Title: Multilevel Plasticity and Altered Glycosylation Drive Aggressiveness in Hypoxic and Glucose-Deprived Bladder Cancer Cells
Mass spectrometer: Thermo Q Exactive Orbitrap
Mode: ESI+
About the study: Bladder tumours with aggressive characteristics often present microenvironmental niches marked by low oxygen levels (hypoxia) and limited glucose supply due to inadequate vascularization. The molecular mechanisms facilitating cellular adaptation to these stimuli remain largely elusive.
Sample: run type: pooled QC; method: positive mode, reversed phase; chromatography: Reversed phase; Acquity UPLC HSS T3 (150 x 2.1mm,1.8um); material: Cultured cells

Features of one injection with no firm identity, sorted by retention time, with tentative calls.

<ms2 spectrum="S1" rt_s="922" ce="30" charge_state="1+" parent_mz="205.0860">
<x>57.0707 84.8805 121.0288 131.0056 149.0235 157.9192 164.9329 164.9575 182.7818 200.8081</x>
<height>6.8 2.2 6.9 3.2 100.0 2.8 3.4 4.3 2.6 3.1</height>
<annotation>"C4H9+ loss of C8H4O3" "" "C7H5O2+ loss of C5H8O" "" "C8H5O3+ loss of C4H8" "" "" "" "" ""</annotation>
</ms2>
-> Likely Monobutyl phthalate, CCCCOC(=O)c1ccccc1C(=O)O or a close isomer (C12H14O4, [M+H-H2O]+). Class: Benzene and substituted derivatives. Estimated probability 0.85.
Structure candidates for C12H14O4 [M+H-H2O]+, most likely first: Monobutyl phthalate, CCCCOC(=O)c1ccccc1C(=O)O 40%; not listed 60%

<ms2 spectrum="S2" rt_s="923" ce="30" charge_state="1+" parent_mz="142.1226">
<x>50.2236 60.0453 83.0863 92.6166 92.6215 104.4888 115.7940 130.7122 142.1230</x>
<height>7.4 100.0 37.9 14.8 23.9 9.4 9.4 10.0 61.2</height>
<annotation>"" "C2H6NO+ loss of C6H10" "C6H11+ loss of C2H5NO" "" "" "" "" "" "precursor"</annotation>
</ms2>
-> C8H16NO+; most likely C8H15NO as [M+H]+. No structure assigned. Estimated probability 0.91.
Structure candidates for C8H15NO [M+H]+, most likely first: N-Cyclohexylacetamide, CC(=O)NC1CCCCC1 47%; not listed 53%

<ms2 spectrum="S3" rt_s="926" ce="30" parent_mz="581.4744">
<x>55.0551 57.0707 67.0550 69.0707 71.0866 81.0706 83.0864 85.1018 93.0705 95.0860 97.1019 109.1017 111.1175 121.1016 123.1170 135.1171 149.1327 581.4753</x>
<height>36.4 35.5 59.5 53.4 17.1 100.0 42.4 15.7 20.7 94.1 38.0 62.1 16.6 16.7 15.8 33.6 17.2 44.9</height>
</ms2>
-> Small ions: 149.1327 C11H17+, 135.1171 C10H15+, 123.1170 C9H15+, 121.1016 C9H13+, 111.1175 C8H15+, 109.1017 C8H13+, 97.1019 C7H13+, 95.0860 C7H11+, 93.0705 C7H9+, 85.1018 C6H13+, 83.0864 C6H11+, 81.0706 C6H9+, 69.0707 C5H9+, 67.0550 C5H7+, 57.0707 C4H9+, 55.0551 C4H7+. No formula scored well. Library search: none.

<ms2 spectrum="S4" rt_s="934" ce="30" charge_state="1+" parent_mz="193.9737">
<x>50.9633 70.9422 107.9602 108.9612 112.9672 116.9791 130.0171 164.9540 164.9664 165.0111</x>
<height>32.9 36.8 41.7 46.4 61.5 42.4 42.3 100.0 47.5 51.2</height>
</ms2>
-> Likely inorganic or metal-containing ion. Estimated probability 0.65.

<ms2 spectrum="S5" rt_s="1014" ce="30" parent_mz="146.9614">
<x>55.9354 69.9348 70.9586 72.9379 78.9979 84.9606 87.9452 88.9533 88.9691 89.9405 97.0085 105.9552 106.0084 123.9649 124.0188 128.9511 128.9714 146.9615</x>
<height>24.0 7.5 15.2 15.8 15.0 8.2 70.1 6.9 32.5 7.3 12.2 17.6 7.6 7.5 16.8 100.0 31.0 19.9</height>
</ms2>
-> Likely inorganic or metal-containing ion. Estimated probability 0.80. The spectrum may be mixed.

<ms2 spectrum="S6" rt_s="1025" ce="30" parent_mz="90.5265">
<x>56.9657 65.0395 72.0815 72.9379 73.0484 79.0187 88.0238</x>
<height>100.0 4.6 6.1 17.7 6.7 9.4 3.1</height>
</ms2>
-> No formula scored well. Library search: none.

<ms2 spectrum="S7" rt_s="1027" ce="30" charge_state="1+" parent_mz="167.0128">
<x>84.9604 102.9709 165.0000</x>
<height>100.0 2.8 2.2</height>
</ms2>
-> Likely inorganic or metal-containing ion. Estimated probability 0.80.

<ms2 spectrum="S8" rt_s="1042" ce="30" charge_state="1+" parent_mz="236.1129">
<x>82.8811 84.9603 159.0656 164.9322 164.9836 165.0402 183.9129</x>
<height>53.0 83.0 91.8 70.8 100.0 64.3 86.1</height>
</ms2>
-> Tentative composition C9H18NO6+. Much of the strong signal is not assigned to this ion.

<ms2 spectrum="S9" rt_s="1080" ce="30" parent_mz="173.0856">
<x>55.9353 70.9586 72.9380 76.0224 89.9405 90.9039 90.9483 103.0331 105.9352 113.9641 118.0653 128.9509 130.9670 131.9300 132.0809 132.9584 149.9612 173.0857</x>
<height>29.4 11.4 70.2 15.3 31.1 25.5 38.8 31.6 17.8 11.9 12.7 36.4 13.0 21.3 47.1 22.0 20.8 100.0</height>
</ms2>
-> Tentative composition C6H13N4S+. This spectrum alone may not be enough to confirm it. Much of the strong signal is not assigned to this ion. The spectrum may be mixed.

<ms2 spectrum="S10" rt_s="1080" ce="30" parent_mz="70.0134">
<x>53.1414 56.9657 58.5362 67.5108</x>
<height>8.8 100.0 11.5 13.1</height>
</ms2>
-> Likely inorganic or metal-containing ion. A better scan would help confirm this. Estimated probability 0.78.
